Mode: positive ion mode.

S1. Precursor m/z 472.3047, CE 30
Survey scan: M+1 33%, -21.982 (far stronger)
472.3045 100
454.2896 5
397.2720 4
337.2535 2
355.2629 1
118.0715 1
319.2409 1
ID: [M+Na]+ of C26H43NO5; best candidate, uncertain: glycodeoxycholic acid, CC(CCC(=O)NCC(=O)O)C1CCC2C3CCC4CC(O)CCC4(C)C3CC(O)C12C. Retention 5.5 min.

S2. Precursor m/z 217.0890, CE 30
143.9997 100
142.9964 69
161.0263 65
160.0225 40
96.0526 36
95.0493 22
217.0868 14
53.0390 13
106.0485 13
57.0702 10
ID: Likely magnesium adduct ion: MgC4H16N3O4Na+. Estimated probability 0.55. Retention 5.2 min.

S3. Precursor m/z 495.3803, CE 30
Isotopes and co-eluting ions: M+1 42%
414.3013 100 C26H40NO3+
432.3111 20 C26H42NO4+
339.2690 14
321.2589 8
495.3768 5 C28H51N2O5+ (precursor)
76.0395 5 C2H6NO2+
450.3227 5 C26H44NO5+
215.1808 3
158.0819 3
229.1590 2
ID: Likely formula C28H47NO5 ([M+NH4]+, ion C28H51N2O5+). Likely class: Steroids and steroid derivatives. Estimated probability 0.74. Retention 5.5 min.
Candidates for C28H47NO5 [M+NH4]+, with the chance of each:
CCOC(=O)CNC(=O)CCC(C)C1CCC2C3CCC4CC(O)CCC4(C)C3CC(O)C12C (0.06)
CCOC(=O)CNC(=O)CCC(C)C1CCC2C3C(O)CC4CC(O)CCC4(C)C3CCC12C (0.06)
CCOC1CCC2(C)C(C1)CC(O)C1C2CCC2(C)C(C(C)CCC(=O)NCC(=O)O)CCC12 (in silico) (0.03)
other (0.85)

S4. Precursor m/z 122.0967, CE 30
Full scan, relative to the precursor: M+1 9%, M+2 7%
122.0967 100 C8H12N+ (precursor)
79.0545 1 C6H7+
81.0699 1 C6H9+
ID: Ion formula C8H12N+; adduct and structure open. A better scan would help confirm this. Estimated probability 0.98. Retention 5.2 min.

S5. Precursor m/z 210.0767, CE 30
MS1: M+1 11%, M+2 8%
210.0766 100 C10H12NO4+ (precursor)
150.0553 74 C8H8NO2+
192.0660 37 C10H10NO3+
141.0010 3
95.0493 1
ID: Ion formula probably C10H12NO4+. Possibly formed in the source. Estimated probability 0.64. Retention 5.2 min.

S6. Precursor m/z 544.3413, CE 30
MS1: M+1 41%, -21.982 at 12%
184.0737 100 C5H15NO4P+
86.0966 10 C5H12N+
125.0001 4 C2H6O4P+
544.3441 3 C28H51NO7P+ (precursor)
60.0811 2
104.1072 2
184.0445 1
ID: Tentatively the lipid LPC 20:4 (C28H50NO7P, [M+H]+). Estimated probability 0.53. Retention 5.4 min.

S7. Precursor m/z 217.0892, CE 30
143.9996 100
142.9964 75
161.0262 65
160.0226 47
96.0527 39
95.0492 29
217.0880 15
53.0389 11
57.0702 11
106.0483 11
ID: Likely magnesium adduct ion: MgC4H16N3O4Na+. Estimated probability 0.55. Retention 5.4 min.

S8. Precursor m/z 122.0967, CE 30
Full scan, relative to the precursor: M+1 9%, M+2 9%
122.0967 100 C8H12N+ (precursor)
79.0543 1 C6H7+
81.0700 1 C6H9+
ID: Ion formula C8H12N+; adduct and structure open. A better scan would help confirm this. Estimated probability 0.98. Retention 5.4 min.

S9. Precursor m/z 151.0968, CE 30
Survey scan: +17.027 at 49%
89.0599 100 C4H9O2+
107.0704 3
83.9526 3
ID: Likely formula C6H14O4 ([M+H]+, ion C6H15O4+). Estimated probability 0.88. Retention 5.3 min.
Candidates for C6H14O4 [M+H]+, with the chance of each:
Triethylene glycol, OCCOCCOCCO (0.41)
other (0.59)

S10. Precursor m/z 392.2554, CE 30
120.0811 100 C8H10N+
233.1657 94 C14H21N2O+
86.0966 93 C5H12N+
261.1601 36 C15H21N2O2+
196.8663 21
149.0239 17 C8H5O3+
245.1870 6 C12H25N2O3+
196.8468 5
304.1749 4
150.0269 4
ID: Tentatively Phe-Leu-Ile, CCC(C)C(NC(=O)C(CC(C)C)NC(=O)C(N)Cc1ccccc1)C(=O)O or a related isomer (C21H33N3O4, [M+H]+). Likely class: Polypeptides. Estimated probability 0.52. Retention 5.4 min.

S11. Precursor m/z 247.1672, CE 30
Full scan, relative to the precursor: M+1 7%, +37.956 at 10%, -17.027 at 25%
124.0873 100 C6H10N3+
86.0966 15 C5H12N+
134.0815 13
247.1657 6 C12H19N6+ (precursor)
197.2449 3
148.0869 1
229.1554 1
ID: Ion formula C12H19N6+; adduct and structure open. A better scan would help confirm this. Estimated probability 0.98. Retention 5.3 min.

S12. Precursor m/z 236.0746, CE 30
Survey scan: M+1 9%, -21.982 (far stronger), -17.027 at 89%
219.0481 100 C12H11O2S+
141.0005 29 C6H5O2S+
139.0400 7
67.0393 7
ID: [M+NH4]+ of C12H10O2S, probably Diphenylsulfone, O=S(=O)(c1ccccc1)c1ccccc1. Likely class: Benzene and substituted derivatives. A better scan would help confirm this. Estimated probability 0.89. Retention 5.3 min.
Candidates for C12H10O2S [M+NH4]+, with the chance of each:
Diphenylsulfone, O=S(=O)(c1ccccc1)c1ccccc1 (0.89)
other (0.11)

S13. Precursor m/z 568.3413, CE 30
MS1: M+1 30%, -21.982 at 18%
184.0738 100 C5H15NO4P+
86.0966 10 C5H12N+
125.0002 4 C2H6O4P+
568.3406 3 C30H51NO7P+ (precursor)
60.0811 2
104.1072 2
ID: Probably LPC 22:6, C30H50NO7P, as [M+H]+. Estimated probability 0.84. Retention 5.4 min.

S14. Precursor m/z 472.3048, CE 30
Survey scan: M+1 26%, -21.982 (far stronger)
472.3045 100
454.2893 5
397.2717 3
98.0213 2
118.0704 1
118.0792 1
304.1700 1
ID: Ion formula C26H43NNaO5+; adduct and structure open. A better scan would help confirm this. Retention 5.4 min.

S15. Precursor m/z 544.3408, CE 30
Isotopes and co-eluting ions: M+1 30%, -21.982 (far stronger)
184.0738 100 C5H15NO4P+
86.0966 11 C5H12N+
544.3402 8 C28H51NO7P+ (precursor)
146.9821 7
485.2639 6
125.0003 3
185.0770 3
339.2905 3
60.0811 2
186.0781 2
ID: Tentatively the lipid LPC 20:4 (C28H50NO7P, [M+H]+). Estimated probability 0.52. Retention 5.5 min.

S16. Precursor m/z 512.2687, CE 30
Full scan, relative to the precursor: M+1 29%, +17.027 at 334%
76.0394 100 C2H6NO2+
494.2943 94
396.3282 61
414.2925 56
339.2701 48 C24H35O+
321.2594 29 C24H33+
175.1495 14 C13H19+
161.1333 13 C12H17+
112.0758 12 C6H10NO+
95.0857 11 C7H11+
ID: Ion formula probably C26H42NO7S+. A better scan would help confirm this. Estimated probability 0.71. Retention 5.4 min.
Candidates, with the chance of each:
CC(CCC(=O)NCC(=O)O)C1CCC2C3CC=C4CC(OS(=O)(=O)O)CCC4(C)C3CCC12C as [M+H]+ (0.17)
CC(CCC(=O)NCC(=O)O)C1CCC2C3C(O)CC4CC(OS(=O)(=O)O)CCC4(C)C3CCC12C as [M+H-H2O]+ (0.03)
other (0.80)

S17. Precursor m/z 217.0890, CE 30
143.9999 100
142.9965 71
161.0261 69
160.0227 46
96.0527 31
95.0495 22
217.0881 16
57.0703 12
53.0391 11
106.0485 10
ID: Likely magnesium adduct ion: MgC4H16N3O4Na+. Estimated probability 0.55. Retention 5.4 min.

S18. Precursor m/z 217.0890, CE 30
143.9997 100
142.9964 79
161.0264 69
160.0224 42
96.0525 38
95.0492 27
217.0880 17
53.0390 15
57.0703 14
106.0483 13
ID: Likely magnesium adduct ion: MgC4H16N3O4Na+. Estimated probability 0.55. Retention 5.5 min.

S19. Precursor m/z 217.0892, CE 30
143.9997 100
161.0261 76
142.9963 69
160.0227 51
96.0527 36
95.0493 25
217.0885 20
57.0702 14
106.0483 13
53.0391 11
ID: Likely magnesium adduct ion: MgC4H16N3O4Na+. Estimated probability 0.55. Retention 5.3 min.

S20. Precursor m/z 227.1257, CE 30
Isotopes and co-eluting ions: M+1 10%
114.0665 100 C4H8N3O+
199.0728 1
85.0287 1
ID: Ion formula C8H15N6O2+; adduct and structure open. A better scan would help confirm this. Estimated probability 0.97. Retention 5.1 min.

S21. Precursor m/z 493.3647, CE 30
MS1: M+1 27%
412.2858 100 C26H38NO3+
430.2965 52 C26H40NO4+
337.2523 29
319.2430 17
448.3065 17 C26H42NO5+
199.1492 15 C15H19+
76.0396 13 C2H6NO2+
161.1329 6 C12H17+
412.3462 5
493.3665 5 C28H49N2O5+ (precursor)
ID: Ion formula probably C28H49N2O5+. Likely class: Steroids and steroid derivatives. Estimated probability 0.60. Retention 5.3 min.

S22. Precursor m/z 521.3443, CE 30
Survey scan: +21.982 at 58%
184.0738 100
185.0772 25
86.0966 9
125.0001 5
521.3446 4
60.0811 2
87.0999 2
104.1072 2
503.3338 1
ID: Probably LPC 18:2, C26H50NO7P, as [M+H]+. What was isolated is the M+1 isotope of that ion. Estimated probability 0.85. Retention 5.5 min.

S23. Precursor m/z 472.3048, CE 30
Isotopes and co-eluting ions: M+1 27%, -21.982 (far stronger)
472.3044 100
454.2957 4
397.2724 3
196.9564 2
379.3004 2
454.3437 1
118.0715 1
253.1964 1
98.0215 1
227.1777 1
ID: [M+Na]+ of C26H43NO5; best candidate, uncertain: glycodeoxycholic acid, CC(CCC(=O)NCC(=O)O)C1CCC2C3CCC4CC(O)CCC4(C)C3CC(O)C12C. Retention 5.3 min.

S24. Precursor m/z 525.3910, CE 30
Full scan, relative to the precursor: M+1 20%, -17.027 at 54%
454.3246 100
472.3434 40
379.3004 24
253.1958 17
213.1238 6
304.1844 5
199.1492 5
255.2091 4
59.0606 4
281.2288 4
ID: Likely formula C29H49NO6 ([M+NH4]+, ion C29H53N2O6+). Retention 5.2 min.

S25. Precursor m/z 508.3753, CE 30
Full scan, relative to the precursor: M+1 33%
59.0607 100 C2H7N2+
454.3324 15
379.2999 5 C27H39O+
472.3422 3
253.1958 1
ID: Ion formula probably C28H50N3O5+. This ion alone may not settle the call. Estimated probability 0.80. Retention 5.2 min.

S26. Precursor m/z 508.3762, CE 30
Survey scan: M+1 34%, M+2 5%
59.0607 100 C2H7N2+
454.3334 4
200.7656 1
ID: Ion formula probably C28H50N3O5+. This ion alone may not settle the call. Estimated probability 0.79. Retention 5.3 min.

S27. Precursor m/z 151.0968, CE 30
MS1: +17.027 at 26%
89.0599 100 C4H9O2+
127.1291 3
ID: Likely formula C6H14O4 ([M+H]+, ion C6H15O4+). A better scan would help confirm this. Estimated probability 0.78. Retention 5.2 min.
Candidates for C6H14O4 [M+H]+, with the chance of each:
Triethylene glycol, OCCOCCOCCO (0.37)
other (0.63)

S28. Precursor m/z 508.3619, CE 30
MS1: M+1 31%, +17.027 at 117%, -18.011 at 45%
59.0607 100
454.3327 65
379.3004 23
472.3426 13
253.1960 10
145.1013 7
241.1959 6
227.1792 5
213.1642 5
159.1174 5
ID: Small ions: 145.1013 C11H13+, 59.0607 C2H7N2+. No confident formula. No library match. Retention 5.2 min.

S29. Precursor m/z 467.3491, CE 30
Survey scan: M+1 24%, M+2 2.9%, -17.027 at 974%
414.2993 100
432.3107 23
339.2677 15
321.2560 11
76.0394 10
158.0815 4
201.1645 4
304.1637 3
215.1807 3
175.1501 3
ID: Ion formula C26H47N2O5+; adduct and structure open. Retention 5.2 min.

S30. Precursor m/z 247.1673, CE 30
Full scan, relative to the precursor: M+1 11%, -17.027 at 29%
124.0872 100 C6H10N3+
247.1664 4 C12H19N6+ (precursor)
148.0871 3
165.1142 2
206.1408 2
189.1147 1
ID: Ion formula probably C12H19N6+. Estimated probability 0.74. Retention 5.2 min.

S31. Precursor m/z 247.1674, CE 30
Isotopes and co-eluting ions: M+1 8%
124.0873 100 C6H10N3+
247.1689 5 C12H19N6+ (precursor)
148.0867 3
165.1138 3
206.1396 1
85.0284 1
ID: Ion formula probably C12H19N6+. Estimated probability 0.70. Retention 5.4 min.

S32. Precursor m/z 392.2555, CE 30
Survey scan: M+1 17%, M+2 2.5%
120.0811 100 C8H10N+
86.0966 96 C5H12N+
233.1655 96 C14H21N2O+
261.1606 30 C15H21N2O2+
245.1869 9 C12H25N2O3+
132.1021 4 C6H14NO2+
149.0232 2
ID: Tentatively Phe-Leu-Ile, CCC(C)C(NC(=O)C(CC(C)C)NC(=O)C(N)Cc1ccccc1)C(=O)O or a related isomer (C21H33N3O4, [M+H]+). Likely class: Polypeptides. Estimated probability 0.52. Retention 5.3 min.

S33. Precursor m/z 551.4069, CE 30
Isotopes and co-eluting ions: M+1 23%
452.3178 100 C29H42NO3+
470.3278 59 C29H44NO4+
253.1949 22 C19H25+
281.2266 18 C21H29+
377.2842 12
196.9611 10
255.2113 9 C19H27+
551.4093 6 C31H55N2O6+ (precursor)
321.2593 6
488.3358 5
ID: Ion formula probably C31H55N2O6+. A better scan would help confirm this. Estimated probability 0.72. Retention 5.2 min.

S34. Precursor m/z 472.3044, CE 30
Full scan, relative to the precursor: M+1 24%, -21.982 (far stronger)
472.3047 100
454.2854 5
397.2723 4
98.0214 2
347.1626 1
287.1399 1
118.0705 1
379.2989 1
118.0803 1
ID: Ion formula C26H43NNaO5+; adduct and structure open. A better scan would help confirm this. Retention 5.3 min.

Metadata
Sample origin: Homo sapiens
Mass spectrometer: Thermo Q Exactive Plus Orbitrap
Material: jejunum lumen supernatant
Method: HILIC, positive mode
Time: time point 3
Sample metadata: factor: Time point 3
Study: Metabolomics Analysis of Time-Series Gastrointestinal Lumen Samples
